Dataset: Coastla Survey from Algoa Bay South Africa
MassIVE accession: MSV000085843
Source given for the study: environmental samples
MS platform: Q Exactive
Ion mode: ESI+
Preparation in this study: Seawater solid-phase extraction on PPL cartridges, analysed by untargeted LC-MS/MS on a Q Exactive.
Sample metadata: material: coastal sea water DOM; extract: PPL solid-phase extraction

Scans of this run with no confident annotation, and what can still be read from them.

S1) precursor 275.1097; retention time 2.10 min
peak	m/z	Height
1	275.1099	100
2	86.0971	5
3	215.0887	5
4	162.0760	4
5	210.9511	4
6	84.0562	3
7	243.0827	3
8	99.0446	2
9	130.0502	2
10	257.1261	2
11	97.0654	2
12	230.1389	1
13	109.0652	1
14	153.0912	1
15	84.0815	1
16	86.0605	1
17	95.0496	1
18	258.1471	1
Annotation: Mass differences fit C2H4O2 to 215.0887. By mass alone: 109.0652 C7H9O+, 99.0446 C5H7O2+, 97.0654 C6H9O+, 95.0496 C6H7O+, 84.0562 C3H6N3+.

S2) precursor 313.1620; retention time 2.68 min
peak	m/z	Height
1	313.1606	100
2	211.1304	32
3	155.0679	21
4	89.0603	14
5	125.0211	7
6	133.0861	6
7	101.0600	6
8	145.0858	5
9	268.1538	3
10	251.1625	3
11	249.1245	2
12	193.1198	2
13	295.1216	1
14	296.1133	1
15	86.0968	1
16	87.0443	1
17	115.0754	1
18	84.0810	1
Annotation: By mass alone: 145.0858 C7H13O3+, 133.0861 C6H13O3+, 101.0600 C5H9O2+, 89.0603 C4H9O2+. Possible markers: 133.0861 (polyethylene glycol unit), 89.0603 (polyethylene glycol unit). Tentative formulas, best first: C14H26NaO6+ (78% of fragment height).

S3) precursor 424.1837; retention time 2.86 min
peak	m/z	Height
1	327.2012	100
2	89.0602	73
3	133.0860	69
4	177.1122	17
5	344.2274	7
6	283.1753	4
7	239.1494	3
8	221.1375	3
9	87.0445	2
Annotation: Tentatively O=S(=O)(O)OCCOCCOCCOCCOCCOCCOCCO (C14H30O11S, [M+NH4]+). Likely class: Organic sulfuric acids and derivatives.
Fragment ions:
  89.0602: C4H9O2+
  133.0860: C6H13O3+
  177.1122: C8H17O4+
  283.1753: C12H27O7+
  327.2012: C14H31O8+ (loss of H3NO3S)
Candidates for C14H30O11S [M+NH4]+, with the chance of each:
  69% O=S(=O)(O)OCCOCCOCCOCCOCCOCCOCCO
  31% none of these

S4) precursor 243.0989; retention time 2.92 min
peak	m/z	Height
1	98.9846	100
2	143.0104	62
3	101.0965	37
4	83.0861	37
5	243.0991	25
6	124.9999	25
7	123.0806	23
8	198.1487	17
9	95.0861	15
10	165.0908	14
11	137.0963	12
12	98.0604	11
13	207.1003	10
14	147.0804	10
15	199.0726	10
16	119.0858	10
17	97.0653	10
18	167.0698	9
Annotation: Ion formula probably C8H20O6P+.
Fragment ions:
  83.0861: C6H11+
  95.0861: C7H11+
  97.0653: C6H9O+
  98.9846: H4O4P+
  101.0965: C6H13O+
  124.9999: C2H6O4P+
  143.0104: C2H8O5P+
  199.0726: C6H16O5P+ (loss of C2H4O)
  243.0991: precursor
Candidates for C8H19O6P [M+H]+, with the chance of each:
  43% 2-butoxyethyl 2-hydroxyethyl hydrogen phosphate, CCCCOCCOP(=O)(O)OCCO
  57% none of these

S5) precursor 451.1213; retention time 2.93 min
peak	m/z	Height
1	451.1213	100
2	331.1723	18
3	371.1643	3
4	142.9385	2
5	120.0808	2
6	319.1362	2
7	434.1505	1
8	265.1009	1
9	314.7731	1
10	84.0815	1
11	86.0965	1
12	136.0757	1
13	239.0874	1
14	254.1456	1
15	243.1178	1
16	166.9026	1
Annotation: Mass differences fit SO3 to 371.1643. By mass alone: 136.0757 C8H10NO+, 120.0808 C8H10N+, 86.0965 C5H12N+.

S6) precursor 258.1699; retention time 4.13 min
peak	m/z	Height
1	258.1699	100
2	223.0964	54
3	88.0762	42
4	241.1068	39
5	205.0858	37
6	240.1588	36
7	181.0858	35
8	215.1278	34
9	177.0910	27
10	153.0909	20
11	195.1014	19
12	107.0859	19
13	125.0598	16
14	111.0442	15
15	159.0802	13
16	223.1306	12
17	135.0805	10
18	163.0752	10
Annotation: Ion formula C13H24NO4+; adduct and structure open. Another ion of the same compound would help confirm this.
Fragment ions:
  88.0762: C4H10NO+
  107.0859: C8H11+
  111.0442: C6H7O2+
  125.0598: C7H9O2+
  135.0805: C9H11O+
  153.0909: C9H13O2+
  159.0802: C11H11O+ (loss of C2H13NO3)
  163.0752: C10H11O2+ (loss of C3H13NO2)
  177.0910: C11H13O2+ (loss of C2H11NO2)
  181.0858: C10H13O3+ (loss of C3H11NO)
  195.1014: C11H15O3+ (loss of C2H9NO)
  215.1278: C11H19O4+ (loss of C2H5N)
  258.1699: precursor

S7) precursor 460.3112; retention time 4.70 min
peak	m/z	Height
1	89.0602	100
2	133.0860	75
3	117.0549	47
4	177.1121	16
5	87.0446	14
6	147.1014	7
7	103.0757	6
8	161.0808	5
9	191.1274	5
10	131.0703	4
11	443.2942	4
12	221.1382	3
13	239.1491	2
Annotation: Likely formula C20H42O10 ([M+NH4]+, ion C20H46NO10+). Likely class: Organooxygen compounds.
Fragment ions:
  87.0446: C4H7O2+
  89.0602: C4H9O2+
  103.0757: C5H11O2+
  117.0549: C5H9O3+
  131.0703: C6H11O3+
  133.0860: C6H13O3+
  147.1014: C7H15O3+
  161.0808: C7H13O4+
  177.1121: C8H17O4+
  191.1274: C9H19O4+

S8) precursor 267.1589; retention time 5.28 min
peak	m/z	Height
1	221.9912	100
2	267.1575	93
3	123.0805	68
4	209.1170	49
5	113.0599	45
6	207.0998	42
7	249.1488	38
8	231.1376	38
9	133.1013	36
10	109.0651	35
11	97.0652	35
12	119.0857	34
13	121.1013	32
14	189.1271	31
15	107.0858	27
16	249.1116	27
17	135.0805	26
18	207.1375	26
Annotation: Mass differences fit H2O to 249.1488, 2 H2O to 231.1376, C2H4O2 to 207.1375. By mass alone: 135.0805 C9H11O+, 133.1013 C10H13+, 119.0857 C9H11+, 113.0599 C6H9O2+, 109.0651 C7H9O+, 107.0858 C8H11+, 97.0652 C6H9O+.

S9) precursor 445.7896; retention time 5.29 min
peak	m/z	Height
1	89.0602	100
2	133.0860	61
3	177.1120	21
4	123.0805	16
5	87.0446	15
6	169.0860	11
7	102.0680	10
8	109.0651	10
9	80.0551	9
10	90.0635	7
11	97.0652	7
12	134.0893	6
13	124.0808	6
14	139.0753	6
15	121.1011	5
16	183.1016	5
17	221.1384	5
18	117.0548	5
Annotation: By mass alone: 133.0860 C6H13O3+, 109.0651 C7H9O+, 97.0652 C6H9O+, 89.0602 C4H9O2+, 87.0446 C4H7O2+. Possible markers: 133.0860 (polyethylene glycol unit), 89.0602 (polyethylene glycol unit).

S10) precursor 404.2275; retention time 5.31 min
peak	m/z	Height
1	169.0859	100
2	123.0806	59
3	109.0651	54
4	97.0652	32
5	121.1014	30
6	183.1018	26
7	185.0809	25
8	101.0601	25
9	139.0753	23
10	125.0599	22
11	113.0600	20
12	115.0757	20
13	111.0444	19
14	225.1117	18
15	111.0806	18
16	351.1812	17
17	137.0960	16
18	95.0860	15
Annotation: Tentative formulas, best first: C19H34NO8+ (92% of fragment height). If right, neutral C19H30O8, [M+NH4]+. Under C19H34NO8+: fragment formulas: 351.1812 C19H27O6+, 225.1117 C12H17O4+, 185.0809 C9H13O4+, 183.1018 C10H15O3+, 169.0859 C9H13O3+, 139.0753 C8H11O2+, 125.0599 C7H9O2+, 115.0757 C6H11O2+, 113.0600 C6H9O2+, 111.0806 C7H11O+, 111.0444 C6H7O2+, 109.0651 C7H9O+, 101.0601 C5H9O2+, 97.0652 C6H9O+, 95.0860 C7H11+.

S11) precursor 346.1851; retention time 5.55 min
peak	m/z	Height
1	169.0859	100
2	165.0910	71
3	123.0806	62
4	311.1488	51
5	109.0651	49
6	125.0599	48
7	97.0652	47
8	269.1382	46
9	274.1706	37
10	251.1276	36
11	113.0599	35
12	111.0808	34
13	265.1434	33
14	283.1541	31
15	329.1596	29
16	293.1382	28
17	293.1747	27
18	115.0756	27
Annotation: Mass differences fit NH3 to 329.1596, H2O + NH3 to 311.1488. Tentative formulas, best first: C16H28NO7+ (91% of fragment height). If right, neutral C16H24O7, [M+NH4]+. Under C16H28NO7+: assigned ions: 329.1596 C16H25O7+, 311.1488 C16H23O6+, 293.1382 C16H21O5+, 283.1541 C15H23O5+, 269.1382 C14H21O5+, 265.1434 C15H21O4+, 251.1276 C14H19O4+, 169.0859 C9H13O3+, 165.0910 C10H13O2+, 125.0599 C7H9O2+, 115.0756 C6H11O2+, 113.0599 C6H9O2+, 111.0808 C7H11O+, 109.0651 C7H9O+, 97.0652 C6H9O+.

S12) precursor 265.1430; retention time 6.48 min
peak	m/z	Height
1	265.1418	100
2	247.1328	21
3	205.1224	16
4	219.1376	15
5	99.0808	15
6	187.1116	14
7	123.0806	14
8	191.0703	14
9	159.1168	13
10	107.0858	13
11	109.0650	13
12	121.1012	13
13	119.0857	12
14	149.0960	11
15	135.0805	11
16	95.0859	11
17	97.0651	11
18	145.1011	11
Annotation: Mass differences fit H2O to 247.1328, CH2O2 to 219.1376, C2H4O2 to 205.1224, C6H10O4 to 119.0857. By mass alone: 159.1168 C12H15+, 149.0960 C10H13O+, 145.1011 C11H13+, 135.0805 C9H11O+, 119.0857 C9H11+, 109.0650 C7H9O+, 107.0858 C8H11+, 99.0808 C6H11O+, 97.0651 C6H9O+, 95.0859 C7H11+.

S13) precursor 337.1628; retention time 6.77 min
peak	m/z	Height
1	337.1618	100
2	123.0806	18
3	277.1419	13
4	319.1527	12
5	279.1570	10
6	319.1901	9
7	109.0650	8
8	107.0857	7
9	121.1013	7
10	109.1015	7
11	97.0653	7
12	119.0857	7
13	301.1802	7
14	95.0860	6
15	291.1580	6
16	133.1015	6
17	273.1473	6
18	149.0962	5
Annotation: Ion formula probably C16H26NaO6+. This spectrum alone may not be enough to confirm it.
Fragment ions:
  95.0860: C7H11+
  97.0653: C6H9O+
  107.0857: C8H11+
  109.0650: C7H9O+
  109.1015: C8H13+
  119.0857: C9H11+
  133.1015: C10H13+
  149.0962: C10H13O+
  273.1473: C15H22NaO3+ (loss of CH2O2 + H2O)
  277.1419: C14H22NaO4+ (loss of C2H4O2)
  279.1570: C14H24NaO4+ (loss of C2H2O2)
  291.1580: C15H24NaO4+ (loss of CH2O2)
  319.1527: C16H24NaO5+ (loss of H2O)
  337.1618: precursor

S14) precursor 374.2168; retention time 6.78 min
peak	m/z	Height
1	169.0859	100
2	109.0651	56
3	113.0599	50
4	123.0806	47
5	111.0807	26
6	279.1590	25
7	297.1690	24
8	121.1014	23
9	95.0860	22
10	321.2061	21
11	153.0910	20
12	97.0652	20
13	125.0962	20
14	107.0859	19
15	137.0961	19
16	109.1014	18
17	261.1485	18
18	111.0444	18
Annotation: Likely formula C18H28O7 ([M+NH4]+, ion C18H32NO7+).
Fragment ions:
  95.0860: C7H11+
  97.0652: C6H9O+
  107.0859: C8H11+
  109.0651: C7H9O+
  109.1014: C8H13+
  111.0444: C6H7O2+
  111.0807: C7H11O+
  113.0599: C6H9O2+
  125.0962: C8H13O+
  153.0910: C9H13O2+
  169.0859: C9H13O3+
  261.1485: C16H21O3+
  279.1590: C16H23O4+ (loss of C2H9NO3)

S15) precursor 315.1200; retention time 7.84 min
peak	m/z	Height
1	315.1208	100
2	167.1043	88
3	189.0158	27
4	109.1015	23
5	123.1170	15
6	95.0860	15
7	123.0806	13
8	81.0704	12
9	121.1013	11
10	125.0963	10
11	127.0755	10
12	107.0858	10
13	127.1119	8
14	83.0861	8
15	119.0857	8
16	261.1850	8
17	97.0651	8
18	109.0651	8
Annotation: Ion formula probably C16H20NaO5+.
Fragment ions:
  81.0704: C6H9+
  83.0861: C6H11+
  95.0860: C7H11+
  97.0651: C6H9O+
  107.0858: C8H11+
  109.0651: C7H9O+
  109.1015: C8H13+
  119.0857: C9H11+
  123.1170: C9H15+
  125.0963: C8H13O+
  127.0755: C7H11O2+
  127.1119: C8H15O+
  167.1043: C8H16NaO2+
  189.0158: C8H6NaO4+
  315.1208: precursor

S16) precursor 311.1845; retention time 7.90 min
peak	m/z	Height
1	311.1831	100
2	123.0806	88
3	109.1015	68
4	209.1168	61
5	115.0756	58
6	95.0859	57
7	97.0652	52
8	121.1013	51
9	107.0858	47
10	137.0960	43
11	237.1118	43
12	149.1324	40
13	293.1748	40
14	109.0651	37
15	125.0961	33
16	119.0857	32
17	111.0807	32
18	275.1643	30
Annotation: Mass differences fit H2O to 293.1748, 2 H2O to 275.1643, C6H10O5 to 149.1324. By mass alone: 149.1324 C11H17+, 125.0961 C8H13O+, 119.0857 C9H11+, 115.0756 C6H11O2+, 111.0807 C7H11O+, 109.1015 C8H13+, 109.0651 C7H9O+, 107.0858 C8H11+, 97.0652 C6H9O+, 95.0859 C7H11+.

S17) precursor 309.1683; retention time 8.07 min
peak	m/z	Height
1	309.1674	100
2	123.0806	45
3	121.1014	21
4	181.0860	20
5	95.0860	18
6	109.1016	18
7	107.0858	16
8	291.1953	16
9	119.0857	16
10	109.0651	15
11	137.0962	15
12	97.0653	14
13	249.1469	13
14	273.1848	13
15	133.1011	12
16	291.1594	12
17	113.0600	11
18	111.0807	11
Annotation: Mass differences fit H2O to 291.1594, C2H4O2 to 249.1469. By mass alone: 133.1011 C10H13+, 119.0857 C9H11+, 113.0600 C6H9O2+, 111.0807 C7H11O+, 109.1016 C8H13+, 109.0651 C7H9O+, 107.0858 C8H11+, 97.0653 C6H9O+, 95.0860 C7H11+. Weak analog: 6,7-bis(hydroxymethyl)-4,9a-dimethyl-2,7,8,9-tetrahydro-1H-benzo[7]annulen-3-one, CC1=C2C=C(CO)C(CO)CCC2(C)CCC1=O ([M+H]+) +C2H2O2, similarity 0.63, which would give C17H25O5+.

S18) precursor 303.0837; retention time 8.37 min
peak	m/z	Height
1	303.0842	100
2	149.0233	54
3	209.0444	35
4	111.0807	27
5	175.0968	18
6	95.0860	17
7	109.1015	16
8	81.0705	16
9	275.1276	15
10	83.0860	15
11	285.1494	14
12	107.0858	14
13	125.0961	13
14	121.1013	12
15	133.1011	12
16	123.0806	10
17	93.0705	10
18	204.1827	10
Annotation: Ion formula probably C14H16NaO6+.
Fragment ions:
  81.0705: C6H9+
  83.0860: C6H11+
  93.0705: C7H9+
  95.0860: C7H11+
  107.0858: C8H11+
  109.1015: C8H13+
  111.0807: C7H11O+
  125.0961: C8H13O+
  133.1011: C10H13+
  149.0233: C8H5O3+
  209.0444: C10H9O5+ (loss of C4H7NaO)
  303.0842: precursor

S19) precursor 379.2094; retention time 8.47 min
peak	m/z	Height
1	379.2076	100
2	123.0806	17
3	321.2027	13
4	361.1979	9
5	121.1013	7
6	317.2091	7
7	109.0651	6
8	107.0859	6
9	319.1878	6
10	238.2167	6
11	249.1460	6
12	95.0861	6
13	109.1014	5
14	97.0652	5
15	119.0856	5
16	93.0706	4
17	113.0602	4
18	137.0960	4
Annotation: By mass alone: 119.0856 C9H11+, 113.0602 C6H9O2+, 109.1014 C8H13+, 109.0651 C7H9O+, 107.0859 C8H11+, 97.0652 C6H9O+, 95.0861 C7H11+.

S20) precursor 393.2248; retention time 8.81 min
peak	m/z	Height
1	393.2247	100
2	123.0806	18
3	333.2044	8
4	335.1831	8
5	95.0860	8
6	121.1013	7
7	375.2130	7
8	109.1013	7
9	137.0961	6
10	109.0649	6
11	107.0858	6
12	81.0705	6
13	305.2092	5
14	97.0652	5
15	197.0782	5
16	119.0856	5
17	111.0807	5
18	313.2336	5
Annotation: Ion formula probably C20H34NaO6+.
Fragment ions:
  81.0705: C6H9+
  95.0860: C7H11+
  97.0652: C6H9O+
  107.0858: C8H11+
  109.0649: C7H9O+
  109.1013: C8H13+
  111.0807: C7H11O+
  119.0856: C9H11+
  197.0782: C8H14NaO4+
  305.2092: C17H30NaO3+ (loss of C3H4O3)
  333.2044: C18H30NaO4+ (loss of C2H4O2)
  335.1831: C17H28NaO5+ (loss of C3H6O)
  393.2247: precursor

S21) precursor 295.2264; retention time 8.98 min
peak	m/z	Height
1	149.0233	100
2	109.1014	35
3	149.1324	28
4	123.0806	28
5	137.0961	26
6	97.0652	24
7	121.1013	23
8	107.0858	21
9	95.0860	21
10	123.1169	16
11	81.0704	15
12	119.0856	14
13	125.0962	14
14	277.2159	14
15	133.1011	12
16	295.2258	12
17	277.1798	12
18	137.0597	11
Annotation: Ion formula C18H31O3+; adduct and structure open.
Fragment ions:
  81.0704: C6H9+
  95.0860: C7H11+
  97.0652: C6H9O+
  107.0858: C8H11+
  109.1014: C8H13+
  119.0856: C9H11+
  123.1169: C9H15+
  125.0962: C8H13O+
  133.1011: C10H13+
  137.0597: C8H9O2+
  149.1324: C11H17+
  277.2159: C18H29O2+ (loss of H2O)
  295.2258: precursor

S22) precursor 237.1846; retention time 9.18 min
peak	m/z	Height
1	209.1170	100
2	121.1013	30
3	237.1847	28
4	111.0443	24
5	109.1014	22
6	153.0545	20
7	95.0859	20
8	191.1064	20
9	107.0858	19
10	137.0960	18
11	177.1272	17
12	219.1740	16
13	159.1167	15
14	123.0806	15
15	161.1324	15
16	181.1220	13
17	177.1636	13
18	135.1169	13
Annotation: Ion formula C15H25O2+; adduct and structure open.
Fragment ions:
  95.0859: C7H11+
  107.0858: C8H11+
  109.1014: C8H13+
  111.0443: C6H7O2+
  135.1169: C10H15+
  159.1167: C12H15+ (loss of C3H10O2)
  161.1324: C12H17+ (loss of C3H8O2)
  177.1272: C12H17O+ (loss of C3H8O)
  177.1636: C13H21+ (loss of C2H4O2)
  181.1220: C11H17O2+ (loss of C4H8)
  219.1740: C15H23O+ (loss of H2O)
  237.1847: precursor

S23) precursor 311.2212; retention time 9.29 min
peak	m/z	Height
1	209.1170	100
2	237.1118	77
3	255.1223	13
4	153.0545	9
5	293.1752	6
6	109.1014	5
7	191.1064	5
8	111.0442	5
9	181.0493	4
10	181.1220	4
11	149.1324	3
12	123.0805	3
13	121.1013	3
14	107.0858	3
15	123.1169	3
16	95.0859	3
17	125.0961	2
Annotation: Ion formula probably C18H31O4+.
Fragment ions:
  109.1014: C8H13+
  111.0442: C6H7O2+
  153.0545: C8H9O3+
  209.1170: C12H17O3+

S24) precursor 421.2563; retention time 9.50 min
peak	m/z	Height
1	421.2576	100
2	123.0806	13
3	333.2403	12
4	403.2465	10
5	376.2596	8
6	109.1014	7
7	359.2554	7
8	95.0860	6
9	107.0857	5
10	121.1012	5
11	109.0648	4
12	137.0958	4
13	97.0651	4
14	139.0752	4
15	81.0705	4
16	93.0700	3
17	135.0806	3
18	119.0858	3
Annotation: Ion formula probably C22H38NaO6+. Another ion of the same compound would help confirm this.
Fragment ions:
  81.0705: C6H9+
  93.0700: C7H9+
  95.0860: C7H11+
  97.0651: C6H9O+
  107.0857: C8H11+
  109.0648: C7H9O+
  109.1014: C8H13+
  119.0858: C9H11+
  135.0806: C9H11O+
  139.0752: C8H11O2+
  333.2403: C19H34NaO3+ (loss of C3H4O3)
  359.2554: C21H36NaO3+ (loss of CH2O3)
  403.2465: C22H36NaO5+ (loss of H2O)
  421.2576: precursor

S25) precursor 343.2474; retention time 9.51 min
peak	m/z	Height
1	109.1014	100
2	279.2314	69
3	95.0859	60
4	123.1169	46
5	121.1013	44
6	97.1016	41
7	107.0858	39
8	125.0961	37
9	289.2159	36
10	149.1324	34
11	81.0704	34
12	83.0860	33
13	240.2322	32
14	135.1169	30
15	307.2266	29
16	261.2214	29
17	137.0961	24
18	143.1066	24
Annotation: Likely formula C19H34O5 ([M+H]+, ion C19H35O5+).
Fragment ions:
  81.0704: C6H9+
  83.0860: C6H11+
  95.0859: C7H11+
  97.1016: C7H13+
  107.0858: C8H11+
  109.1014: C8H13+
  123.1169: C9H15+
  125.0961: C8H13O+
  135.1169: C10H15+
  143.1066: C8H15O2+
  149.1324: C11H17+
  261.2214: C18H29O+ (loss of CH6O4)
  279.2314: C18H31O2+ (loss of CH2O2 + H2O)
  289.2159: C19H29O2+ (loss of 3 H2O)
  307.2266: C19H31O3+ (loss of 2 H2O)
Candidates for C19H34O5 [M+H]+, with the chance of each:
  28% 2,2,14,14-tetramethyl-8-oxopentadecanedioic acid, CC(C)(CCCCCC(=O)CCCCCC(C)(C)C(=O)O)C(=O)O
  72% none of these
